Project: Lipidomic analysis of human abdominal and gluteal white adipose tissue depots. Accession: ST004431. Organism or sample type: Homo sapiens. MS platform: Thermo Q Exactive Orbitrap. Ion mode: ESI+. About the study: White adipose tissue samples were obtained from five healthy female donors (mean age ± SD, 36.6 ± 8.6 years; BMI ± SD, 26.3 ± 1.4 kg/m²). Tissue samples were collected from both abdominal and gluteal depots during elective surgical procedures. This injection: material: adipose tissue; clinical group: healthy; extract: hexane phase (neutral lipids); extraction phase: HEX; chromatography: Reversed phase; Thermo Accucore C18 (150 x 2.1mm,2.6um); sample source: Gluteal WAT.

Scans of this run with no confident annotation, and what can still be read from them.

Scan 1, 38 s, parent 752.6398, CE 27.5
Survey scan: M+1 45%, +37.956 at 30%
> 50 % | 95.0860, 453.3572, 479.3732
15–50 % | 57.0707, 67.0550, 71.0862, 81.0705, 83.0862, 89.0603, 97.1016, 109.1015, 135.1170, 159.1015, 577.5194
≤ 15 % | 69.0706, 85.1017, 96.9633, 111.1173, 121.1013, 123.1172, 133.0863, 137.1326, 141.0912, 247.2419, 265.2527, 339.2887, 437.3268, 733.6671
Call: Best ion formula, uncertain: C45H86NO7+.
Fragment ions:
- m/z 577.5194 C37H69O4+
- m/z 437.3268 C26H45O5+
- m/z 265.2527 C18H33O+
- m/z 159.1015 C8H15O3+
- m/z 141.0912 C8H13O2+
- m/z 137.1326 C10H17+
- m/z 111.1173 C8H15+
- m/z 109.1015 C8H13+
- m/z 97.1016 C7H13+
- m/z 95.0860 C7H11+
- m/z 85.1017 C6H13+
- m/z 83.0862 C6H11+
- m/z 81.0705 C6H9+
- m/z 71.0862 C5H11+
- m/z 69.0706 C5H9+
- m/z 67.0550 C5H7+
- m/z 57.0707 C4H9+

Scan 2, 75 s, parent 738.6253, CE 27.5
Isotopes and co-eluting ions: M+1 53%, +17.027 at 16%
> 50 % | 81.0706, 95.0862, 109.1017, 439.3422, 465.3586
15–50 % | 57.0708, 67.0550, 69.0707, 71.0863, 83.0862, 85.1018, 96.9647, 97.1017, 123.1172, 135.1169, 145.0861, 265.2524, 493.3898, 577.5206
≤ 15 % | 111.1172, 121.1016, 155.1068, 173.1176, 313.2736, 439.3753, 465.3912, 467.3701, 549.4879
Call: Best ion formula, uncertain: C44H84NO7+.
Fragment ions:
- m/z 577.5206 C37H69O4+
- m/z 493.3898 C30H53O5+
- m/z 465.3586 C28H49O5+
- m/z 439.3422 C26H47O5+
- m/z 173.1176 C9H17O3+
- m/z 155.1068 C9H15O2+
- m/z 145.0861 C7H13O3+
- m/z 111.1172 C8H15+
- m/z 109.1017 C8H13+
- m/z 97.1017 C7H13+
- m/z 95.0862 C7H11+
- m/z 85.1018 C6H13+
- m/z 83.0862 C6H11+
- m/z 81.0706 C6H9+
- m/z 71.0863 C5H11+
- m/z 69.0707 C5H9+
- m/z 67.0550 C5H7+
- m/z 57.0708 C4H9+

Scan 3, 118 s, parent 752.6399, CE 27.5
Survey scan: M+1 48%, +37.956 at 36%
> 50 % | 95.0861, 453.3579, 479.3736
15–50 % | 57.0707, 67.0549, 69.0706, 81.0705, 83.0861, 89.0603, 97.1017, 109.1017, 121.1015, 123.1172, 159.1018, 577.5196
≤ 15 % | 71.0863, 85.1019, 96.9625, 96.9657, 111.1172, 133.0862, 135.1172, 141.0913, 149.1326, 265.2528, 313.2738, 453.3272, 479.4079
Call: Best ion formula, uncertain: C45H86NO7+.
Fragment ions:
- m/z 577.5196 C37H69O4+
- m/z 479.3736 C29H51O5+
- m/z 453.3579 C27H49O5+
- m/z 313.2738 C19H37O3+
- m/z 265.2528 C18H33O+
- m/z 159.1018 C8H15O3+
- m/z 141.0913 C8H13O2+
- m/z 111.1172 C8H15+
- m/z 109.1017 C8H13+
- m/z 97.1017 C7H13+
- m/z 95.0861 C7H11+
- m/z 85.1019 C6H13+
- m/z 83.0861 C6H11+
- m/z 81.0705 C6H9+
- m/z 71.0863 C5H11+
- m/z 69.0706 C5H9+
- m/z 67.0549 C5H7+
- m/z 57.0707 C4H9+

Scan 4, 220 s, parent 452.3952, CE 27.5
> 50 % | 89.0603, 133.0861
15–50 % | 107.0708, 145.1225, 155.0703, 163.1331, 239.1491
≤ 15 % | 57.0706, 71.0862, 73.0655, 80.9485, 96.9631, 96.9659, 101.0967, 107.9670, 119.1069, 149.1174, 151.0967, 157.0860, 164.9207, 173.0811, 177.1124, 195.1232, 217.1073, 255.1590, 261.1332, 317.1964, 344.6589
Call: C24H54NO6+; most likely C24H50O6 as [M+NH4]+. No structure assigned. Confidence 0.79. The spectrum may be mixed.
Fragment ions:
- m/z 239.1491 C10H23O6+
- m/z 173.0811 C8H13O4+
- m/z 163.1331 C8H19O3+
- m/z 157.0860 C8H13O3+
- m/z 155.0703 C8H11O3+
- m/z 151.0967 C6H15O4+
- m/z 145.1225 C8H17O2+
- m/z 107.0708 C4H11O3+
- m/z 101.0967 C6H13O+
- m/z 73.0655 C4H9O+
- m/z 71.0862 C5H11+
- m/z 57.0706 C4H9+
Chance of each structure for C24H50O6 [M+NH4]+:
- CCCCCCCCCCCCCCOCCOCCOCCOCCOCCO (30%)
- CCCCCCCCCCOCCOCCOCCOCCOCCOCCCC (9%)
- not listed (61%)

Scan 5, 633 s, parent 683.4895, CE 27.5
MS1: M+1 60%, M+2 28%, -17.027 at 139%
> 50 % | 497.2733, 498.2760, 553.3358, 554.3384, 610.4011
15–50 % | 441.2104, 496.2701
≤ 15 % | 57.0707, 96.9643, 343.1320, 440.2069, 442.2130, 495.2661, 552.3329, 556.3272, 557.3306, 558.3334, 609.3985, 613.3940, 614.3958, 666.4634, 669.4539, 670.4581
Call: Losses from the precursor: NH3 to 666.4634. By mass alone: 57.0707 C4H9+.

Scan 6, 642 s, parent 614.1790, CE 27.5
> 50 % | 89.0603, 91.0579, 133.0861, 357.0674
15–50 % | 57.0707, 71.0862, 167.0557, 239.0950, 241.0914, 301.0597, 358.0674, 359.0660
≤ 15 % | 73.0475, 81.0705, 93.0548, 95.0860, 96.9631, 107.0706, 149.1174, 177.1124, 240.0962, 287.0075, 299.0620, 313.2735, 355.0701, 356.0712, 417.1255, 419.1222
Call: By mass alone: 133.0861 C6H13O3+, 107.0706 C4H11O3+, 95.0860 C7H11+, 93.0548 C3H9O3+, 89.0603 C4H9O2+, 81.0705 C6H9+, 71.0862 C5H11+, 57.0707 C4H9+.

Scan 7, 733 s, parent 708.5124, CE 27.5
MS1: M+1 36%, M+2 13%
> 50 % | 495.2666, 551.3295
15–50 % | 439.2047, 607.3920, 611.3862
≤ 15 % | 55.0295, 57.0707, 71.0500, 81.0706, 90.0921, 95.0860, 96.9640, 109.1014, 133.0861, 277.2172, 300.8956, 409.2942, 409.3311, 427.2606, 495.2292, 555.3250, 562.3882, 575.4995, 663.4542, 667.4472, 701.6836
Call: Ranked ion formulas (unconfirmed): C44H71NO4P+ (score 0.18, explains 68%). By mass alone: 57.0707 C4H9+.

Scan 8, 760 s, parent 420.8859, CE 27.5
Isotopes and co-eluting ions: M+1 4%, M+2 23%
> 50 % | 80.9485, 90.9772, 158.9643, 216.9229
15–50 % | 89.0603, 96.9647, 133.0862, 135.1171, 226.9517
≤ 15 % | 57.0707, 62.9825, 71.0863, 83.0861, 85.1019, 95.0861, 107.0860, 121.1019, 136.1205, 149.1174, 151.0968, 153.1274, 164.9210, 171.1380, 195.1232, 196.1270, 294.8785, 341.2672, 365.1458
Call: Reads as inorganic or metal-containing ion. Confidence 0.80.

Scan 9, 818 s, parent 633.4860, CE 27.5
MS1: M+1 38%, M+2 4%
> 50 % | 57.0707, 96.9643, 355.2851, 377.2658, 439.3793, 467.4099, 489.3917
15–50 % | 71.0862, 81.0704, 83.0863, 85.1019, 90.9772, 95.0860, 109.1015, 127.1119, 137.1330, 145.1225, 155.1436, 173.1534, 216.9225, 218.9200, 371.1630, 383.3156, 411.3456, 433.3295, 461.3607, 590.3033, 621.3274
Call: Best ion formula, uncertain: C37H70KO5+.
Fragment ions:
- m/z 467.4099 C29H55O4+
- m/z 439.3793 C27H51O4+
- m/z 355.2851 C21H39O4+
- m/z 173.1534 C10H21O2+
- m/z 155.1436 C10H19O+
- m/z 145.1225 C8H17O2+
- m/z 137.1330 C10H17+
- m/z 127.1119 C8H15O+
- m/z 109.1015 C8H13+
- m/z 95.0860 C7H11+
- m/z 85.1019 C6H13+
- m/z 83.0863 C6H11+
- m/z 81.0704 C6H9+
- m/z 71.0862 C5H11+
- m/z 57.0707 C4H9+

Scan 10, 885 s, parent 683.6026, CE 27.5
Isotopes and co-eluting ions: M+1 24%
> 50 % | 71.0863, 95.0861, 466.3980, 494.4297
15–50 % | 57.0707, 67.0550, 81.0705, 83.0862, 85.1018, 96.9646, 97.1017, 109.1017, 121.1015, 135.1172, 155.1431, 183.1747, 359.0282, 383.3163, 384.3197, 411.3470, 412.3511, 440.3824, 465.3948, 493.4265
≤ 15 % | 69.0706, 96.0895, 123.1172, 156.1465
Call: Composition C41H80NO6+; not identified further. Class: Glycerolipids. What was isolated is the M+1 isotope of that ion. Confidence 0.98.

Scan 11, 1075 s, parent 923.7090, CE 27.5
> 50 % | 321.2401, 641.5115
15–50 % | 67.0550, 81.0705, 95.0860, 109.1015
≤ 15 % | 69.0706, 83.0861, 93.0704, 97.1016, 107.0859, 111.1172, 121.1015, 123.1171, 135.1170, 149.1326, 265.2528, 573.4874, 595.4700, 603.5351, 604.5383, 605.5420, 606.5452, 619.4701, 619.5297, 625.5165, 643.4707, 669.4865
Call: Composition C59H96NaO6+; not identified further. Class: Glycerolipids. This ion alone may not settle the call. Confidence 0.96. The spectrum may be mixed.
Fragment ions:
- m/z 669.4865 C43H66NaO4+
- m/z 643.4707 C41H64NaO4+
- m/z 619.5297 C37H72NaO5+
- m/z 619.4701 C39H64NaO4+
- m/z 595.4700 C37H64NaO4+
- m/z 573.4874 C35H66NaO4+
- m/z 321.2401 C18H34NaO3+
- m/z 265.2528 C18H33O+
- m/z 111.1172 C8H15+
- m/z 109.1015 C8H13+
- m/z 107.0859 C8H11+
- m/z 97.1016 C7H13+
- m/z 95.0860 C7H11+
- m/z 93.0704 C7H9+
- m/z 83.0861 C6H11+
- m/z 81.0705 C6H9+
- m/z 69.0706 C5H9+
- m/z 67.0550 C5H7+

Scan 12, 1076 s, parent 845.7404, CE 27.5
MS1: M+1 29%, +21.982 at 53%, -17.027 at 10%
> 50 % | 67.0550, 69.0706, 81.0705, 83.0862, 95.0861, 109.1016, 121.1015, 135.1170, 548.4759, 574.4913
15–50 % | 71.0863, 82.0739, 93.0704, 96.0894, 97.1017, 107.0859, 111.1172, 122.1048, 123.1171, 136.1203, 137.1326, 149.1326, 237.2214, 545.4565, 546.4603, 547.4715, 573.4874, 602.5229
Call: By mass alone: 137.1326 C10H17+, 111.1172 C8H15+, 109.1016 C8H13+, 107.0859 C8H11+, 97.1017 C7H13+, 95.0861 C7H11+, 93.0704 C7H9+, 83.0862 C6H11+, 81.0705 C6H9+, 71.0863 C5H11+, 69.0706 C5H9+, 67.0550 C5H7+.

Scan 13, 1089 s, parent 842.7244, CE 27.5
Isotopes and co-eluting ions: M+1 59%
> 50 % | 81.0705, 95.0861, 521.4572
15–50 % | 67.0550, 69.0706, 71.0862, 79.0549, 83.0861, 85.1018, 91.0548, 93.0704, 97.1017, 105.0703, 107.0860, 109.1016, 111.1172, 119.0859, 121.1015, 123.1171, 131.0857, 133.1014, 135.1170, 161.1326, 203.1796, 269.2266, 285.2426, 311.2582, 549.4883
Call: Best ion formula, uncertain: C53H96NO6+.
Fragment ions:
- m/z 549.4883 C35H65O4+
- m/z 521.4572 C33H61O4+
- m/z 311.2582 C19H35O3+
- m/z 285.2426 C17H33O3+
- m/z 269.2266 C20H29+
- m/z 203.1796 C15H23+
- m/z 161.1326 C12H17+
- m/z 133.1014 C10H13+
- m/z 131.0857 C10H11+
- m/z 119.0859 C9H11+
- m/z 111.1172 C8H15+
- m/z 109.1016 C8H13+
- m/z 107.0860 C8H11+
- m/z 105.0703 C8H9+
- m/z 97.1017 C7H13+
- m/z 95.0861 C7H11+
- m/z 93.0704 C7H9+
- m/z 91.0548 C7H7+
- m/z 85.1018 C6H13+
- m/z 83.0861 C6H11+
- m/z 81.0705 C6H9+
- m/z 79.0549 C6H7+
- m/z 71.0862 C5H11+
- m/z 69.0706 C5H9+
- m/z 67.0550 C5H7+

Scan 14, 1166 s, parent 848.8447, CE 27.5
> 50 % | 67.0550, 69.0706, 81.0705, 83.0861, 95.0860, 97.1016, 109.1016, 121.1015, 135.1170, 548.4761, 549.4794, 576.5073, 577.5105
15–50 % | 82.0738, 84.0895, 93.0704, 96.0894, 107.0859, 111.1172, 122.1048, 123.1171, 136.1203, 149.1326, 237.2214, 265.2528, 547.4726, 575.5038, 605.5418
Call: By mass alone: 111.1172 C8H15+, 109.1016 C8H13+, 107.0859 C8H11+, 97.1016 C7H13+, 95.0860 C7H11+, 93.0704 C7H9+, 83.0861 C6H11+, 81.0705 C6H9+, 69.0706 C5H9+, 67.0550 C5H7+. The spectrum may be mixed.

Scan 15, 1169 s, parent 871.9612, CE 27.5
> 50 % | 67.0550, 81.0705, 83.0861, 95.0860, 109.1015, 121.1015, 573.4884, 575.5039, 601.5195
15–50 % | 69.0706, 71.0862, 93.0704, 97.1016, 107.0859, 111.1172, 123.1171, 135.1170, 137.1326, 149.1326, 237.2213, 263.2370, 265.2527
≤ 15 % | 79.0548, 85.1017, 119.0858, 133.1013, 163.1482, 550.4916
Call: By mass alone: 163.1482 C12H19+, 137.1326 C10H17+, 133.1013 C10H13+, 119.0858 C9H11+, 111.1172 C8H15+, 109.1015 C8H13+, 107.0859 C8H11+, 97.1016 C7H13+, 95.0860 C7H11+, 93.0704 C7H9+, 85.1017 C6H13+, 83.0861 C6H11+, 81.0705 C6H9+, 79.0548 C6H7+, 71.0862 C5H11+, 69.0706 C5H9+, 67.0550 C5H7+. The spectrum may be mixed.

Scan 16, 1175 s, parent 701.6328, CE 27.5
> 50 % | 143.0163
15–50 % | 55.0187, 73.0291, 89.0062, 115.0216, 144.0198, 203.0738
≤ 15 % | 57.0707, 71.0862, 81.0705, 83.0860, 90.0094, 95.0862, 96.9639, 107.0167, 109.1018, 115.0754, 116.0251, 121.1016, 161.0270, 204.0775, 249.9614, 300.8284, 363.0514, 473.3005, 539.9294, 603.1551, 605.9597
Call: By mass alone: 95.0862 C7H11+, 73.0291 C3H5O2+.

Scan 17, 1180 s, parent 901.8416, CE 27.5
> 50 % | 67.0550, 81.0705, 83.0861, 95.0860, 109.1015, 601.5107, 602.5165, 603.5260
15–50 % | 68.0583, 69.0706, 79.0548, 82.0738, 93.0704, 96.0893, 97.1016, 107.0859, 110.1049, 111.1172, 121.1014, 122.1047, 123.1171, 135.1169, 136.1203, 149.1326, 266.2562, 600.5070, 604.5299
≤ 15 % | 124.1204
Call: By mass alone: 111.1172 C8H15+, 109.1015 C8H13+, 107.0859 C8H11+, 97.1016 C7H13+, 95.0860 C7H11+, 93.0704 C7H9+, 83.0861 C6H11+, 81.0705 C6H9+, 79.0548 C6H7+, 69.0706 C5H9+, 67.0550 C5H7+. The spectrum may be mixed.

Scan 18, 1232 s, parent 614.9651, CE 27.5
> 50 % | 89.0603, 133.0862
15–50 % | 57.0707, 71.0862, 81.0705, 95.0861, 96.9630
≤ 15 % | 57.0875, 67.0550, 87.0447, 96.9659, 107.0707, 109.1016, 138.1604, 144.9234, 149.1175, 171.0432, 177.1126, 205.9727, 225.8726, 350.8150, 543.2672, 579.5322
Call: By mass alone: 133.0862 C6H13O3+, 109.1016 C8H13+, 107.0707 C4H11O3+, 95.0861 C7H11+, 89.0603 C4H9O2+, 87.0447 C4H7O2+, 81.0705 C6H9+, 71.0862 C5H11+, 67.0550 C5H7+, 57.0707 C4H9+.

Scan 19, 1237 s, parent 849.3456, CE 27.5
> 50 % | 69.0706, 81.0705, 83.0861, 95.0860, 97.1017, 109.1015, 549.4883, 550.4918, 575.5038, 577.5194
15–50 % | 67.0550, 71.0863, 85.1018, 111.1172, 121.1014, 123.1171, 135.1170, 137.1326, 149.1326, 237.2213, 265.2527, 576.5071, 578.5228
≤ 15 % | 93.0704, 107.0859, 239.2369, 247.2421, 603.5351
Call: By mass alone: 137.1326 C10H17+, 111.1172 C8H15+, 109.1015 C8H13+, 107.0859 C8H11+, 97.1017 C7H13+, 95.0860 C7H11+, 93.0704 C7H9+, 85.1018 C6H13+, 83.0861 C6H11+, 81.0705 C6H9+, 71.0863 C5H11+, 69.0706 C5H9+, 67.0550 C5H7+. The spectrum may be mixed.
